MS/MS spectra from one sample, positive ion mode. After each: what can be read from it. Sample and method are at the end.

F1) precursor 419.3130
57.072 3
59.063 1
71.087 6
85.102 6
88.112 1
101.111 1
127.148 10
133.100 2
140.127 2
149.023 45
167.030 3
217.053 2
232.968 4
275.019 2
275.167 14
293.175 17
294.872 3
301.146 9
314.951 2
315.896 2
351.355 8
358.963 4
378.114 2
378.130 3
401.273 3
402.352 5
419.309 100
Fragments with one fitting formula: 127.148 C9H19+, 85.102 C6H13+, 71.087 C5H11+. RT = 7.5 min

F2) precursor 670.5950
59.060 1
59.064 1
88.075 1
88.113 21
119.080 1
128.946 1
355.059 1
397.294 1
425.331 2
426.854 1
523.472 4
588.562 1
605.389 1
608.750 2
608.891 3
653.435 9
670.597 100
Fragments with one fitting formula: 88.113 C5H14N+, 59.060 C2H7N2+. RT = 7.9 min

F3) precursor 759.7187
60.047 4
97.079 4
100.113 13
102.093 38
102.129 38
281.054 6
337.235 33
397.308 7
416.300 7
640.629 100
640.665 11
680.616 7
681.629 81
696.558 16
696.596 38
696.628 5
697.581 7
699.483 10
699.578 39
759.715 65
Fragments with one fitting formula: 102.129 C6H16N+, 102.093 C5H12NO+, 100.113 C6H14N+. RT = 9.4 min

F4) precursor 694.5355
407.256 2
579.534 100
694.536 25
Tentative composition C37H77NO8P+. Another ion of the same compound would help confirm this. RT = 9.5 min

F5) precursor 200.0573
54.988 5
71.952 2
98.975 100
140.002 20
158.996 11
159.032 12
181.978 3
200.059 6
Likely calcium adduct ion: CaC7H14NO3+. RT = 9.7 min

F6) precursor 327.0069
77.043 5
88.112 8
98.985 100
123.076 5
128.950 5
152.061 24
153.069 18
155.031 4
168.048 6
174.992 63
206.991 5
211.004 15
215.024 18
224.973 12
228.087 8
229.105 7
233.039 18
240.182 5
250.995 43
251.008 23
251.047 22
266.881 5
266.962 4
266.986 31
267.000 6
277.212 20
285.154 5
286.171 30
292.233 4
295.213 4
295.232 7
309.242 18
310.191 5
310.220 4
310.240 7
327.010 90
Composition C9H19Cl3O4P+; not identified further. RT = 9.7 min

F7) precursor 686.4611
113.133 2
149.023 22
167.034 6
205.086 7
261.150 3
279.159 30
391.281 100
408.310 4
Ranked ion formulas (unconfirmed): C40H64NO8+ (97% of fragment height). RT = 9.8 min

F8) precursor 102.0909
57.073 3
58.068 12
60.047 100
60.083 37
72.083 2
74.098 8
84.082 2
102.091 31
Tentative composition C5H12NO+. RT = 10.1 min

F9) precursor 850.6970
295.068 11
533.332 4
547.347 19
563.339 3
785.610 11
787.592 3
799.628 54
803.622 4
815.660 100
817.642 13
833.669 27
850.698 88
Losses from the precursor: NH3 to 833.669, H2O + NH3 to 815.660. RT = 10.2 min

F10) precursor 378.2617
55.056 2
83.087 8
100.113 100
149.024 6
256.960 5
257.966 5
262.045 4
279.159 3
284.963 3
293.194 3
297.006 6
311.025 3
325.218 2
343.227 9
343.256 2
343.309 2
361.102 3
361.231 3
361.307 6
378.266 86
Tentative composition C22H36NO4+. The call may need more than this one scan. RT = 10.2 min.
Assigned peaks: 378.266 C22H36NO4+ precursor; 343.227 C22H31O3+ (H2O + NH3 lost); 149.024 C8H5O3+; 100.113 C6H14N+; 83.087 C6H11+

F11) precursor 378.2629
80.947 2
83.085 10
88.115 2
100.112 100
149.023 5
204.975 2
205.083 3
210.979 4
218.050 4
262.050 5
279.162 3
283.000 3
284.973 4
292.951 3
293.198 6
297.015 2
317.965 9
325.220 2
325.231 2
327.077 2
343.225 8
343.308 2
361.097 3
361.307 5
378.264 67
Tentative composition C22H36NO4+. The call may need more than this one scan. RT = 10.8 min.
Assigned peaks: 378.264 C22H36NO4+ precursor; 343.225 C22H31O3+ (H2O + NH3 lost); 149.023 C8H5O3+; 100.112 C6H14N+; 83.085 C6H11+
Chance of each structure for C22H35NO4 [M+H]+: CCCCCCCCOC(=O)c1ccccc1C(=O)OCCN(CC)CC 0.10; not listed 0.90

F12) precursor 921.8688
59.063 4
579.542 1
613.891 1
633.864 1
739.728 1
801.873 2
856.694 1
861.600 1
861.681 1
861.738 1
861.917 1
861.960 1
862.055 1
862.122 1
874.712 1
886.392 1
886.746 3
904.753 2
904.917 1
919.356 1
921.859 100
Tentative composition C58H114NO6+. What was isolated is the M+1 isotope of that ion. RT = 11.1 min

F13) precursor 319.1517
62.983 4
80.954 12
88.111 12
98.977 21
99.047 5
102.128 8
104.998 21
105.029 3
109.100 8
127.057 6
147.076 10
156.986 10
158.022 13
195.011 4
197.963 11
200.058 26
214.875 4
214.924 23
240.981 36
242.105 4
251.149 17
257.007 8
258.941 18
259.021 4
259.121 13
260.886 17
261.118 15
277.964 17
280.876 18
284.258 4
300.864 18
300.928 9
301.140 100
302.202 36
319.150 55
Losses from the precursor: H2O to 301.140. Fragments with one fitting formula: 102.128 C6H16N+, 88.111 C5H14N+. RT = 11.4 min

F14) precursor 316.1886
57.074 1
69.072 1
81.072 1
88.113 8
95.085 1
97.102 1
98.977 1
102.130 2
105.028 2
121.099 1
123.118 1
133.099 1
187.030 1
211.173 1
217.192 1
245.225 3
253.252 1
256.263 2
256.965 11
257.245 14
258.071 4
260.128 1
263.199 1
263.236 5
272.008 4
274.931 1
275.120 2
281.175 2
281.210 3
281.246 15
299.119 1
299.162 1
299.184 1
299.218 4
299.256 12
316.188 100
Fragments with one fitting formula: 123.118 C9H15+, 97.102 C7H13+, 95.085 C7H11+, 88.113 C5H14N+. RT = 11.7 min

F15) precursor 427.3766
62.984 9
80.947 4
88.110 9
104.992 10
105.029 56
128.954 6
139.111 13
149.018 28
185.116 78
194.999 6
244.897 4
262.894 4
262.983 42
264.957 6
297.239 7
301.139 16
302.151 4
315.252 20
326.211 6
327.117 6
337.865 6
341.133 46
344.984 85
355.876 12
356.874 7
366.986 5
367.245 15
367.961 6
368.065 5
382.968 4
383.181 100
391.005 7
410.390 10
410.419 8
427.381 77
C26H51O4+; most likely C26H50O4 as [M+H]+. No structure assigned. RT = 11.8 min

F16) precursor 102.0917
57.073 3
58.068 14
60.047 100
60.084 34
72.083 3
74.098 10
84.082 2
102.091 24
Tentative composition C5H12NO+. Much of the strong signal is not assigned to this ion. RT = 12.0 min

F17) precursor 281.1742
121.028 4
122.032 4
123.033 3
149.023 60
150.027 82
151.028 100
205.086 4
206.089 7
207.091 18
Tentative composition C16H25O4+. The call may need more than this one scan. Much of the strong signal is not assigned to this ion. RT = 12.0 min

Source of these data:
Source: Mus musculus
Study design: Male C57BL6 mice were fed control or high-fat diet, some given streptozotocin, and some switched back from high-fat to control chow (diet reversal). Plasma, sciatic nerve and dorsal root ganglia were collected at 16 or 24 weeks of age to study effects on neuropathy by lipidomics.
Run type: standard
Material: lipid standards
Strain: C57BL/6
Data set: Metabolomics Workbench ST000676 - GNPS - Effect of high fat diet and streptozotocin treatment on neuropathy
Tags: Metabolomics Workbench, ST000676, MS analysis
